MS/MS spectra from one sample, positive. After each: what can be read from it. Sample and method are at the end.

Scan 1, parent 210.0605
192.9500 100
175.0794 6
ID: Likely inorganic or metal-containing ion. A better scan would help confirm this. Estimated probability 0.78. tR 484 s. Energy setting: 35.

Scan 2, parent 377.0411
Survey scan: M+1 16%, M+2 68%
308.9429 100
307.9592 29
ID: Likely inorganic or metal-containing ion. A better scan would help confirm this. Estimated probability 0.78. tR 485 s. Energy setting: 35.

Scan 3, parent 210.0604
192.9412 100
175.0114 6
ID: Likely inorganic or metal-containing ion. A better scan would help confirm this. Estimated probability 0.78. tR 480 s. Energy setting: 35.

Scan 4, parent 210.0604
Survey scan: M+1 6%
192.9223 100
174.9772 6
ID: Likely inorganic or metal-containing ion. A better scan would help confirm this. Estimated probability 0.78. tR 476 s. Energy setting: 35.

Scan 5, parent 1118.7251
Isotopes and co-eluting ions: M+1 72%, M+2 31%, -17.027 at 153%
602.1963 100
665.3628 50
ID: Ion formula probably C60H96N9O11+. This ion alone may not settle the call. Much of the strong signal is not assigned to this ion. tR 475 s. Energy setting: 35.

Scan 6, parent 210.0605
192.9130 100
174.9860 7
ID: Likely inorganic or metal-containing ion. A better scan would help confirm this. Estimated probability 0.78. tR 482 s. Energy setting: 35.

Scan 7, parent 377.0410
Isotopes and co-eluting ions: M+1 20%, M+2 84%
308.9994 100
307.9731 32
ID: Likely inorganic or metal-containing ion. A better scan would help confirm this. Estimated probability 0.78. tR 483 s. Energy setting: 35.

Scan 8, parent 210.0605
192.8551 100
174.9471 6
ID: Likely inorganic or metal-containing ion. A better scan would help confirm this. Estimated probability 0.78. tR 478 s. Energy setting: 35.

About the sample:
Source given for the study: Brassica oleracea var. capitata
Instrument: LTQ-FT (Thermo Fisher Scientific)
Sample: cultivar: K7-705; tissue: leaf; organism: Brassica oleracea var. capitata
Data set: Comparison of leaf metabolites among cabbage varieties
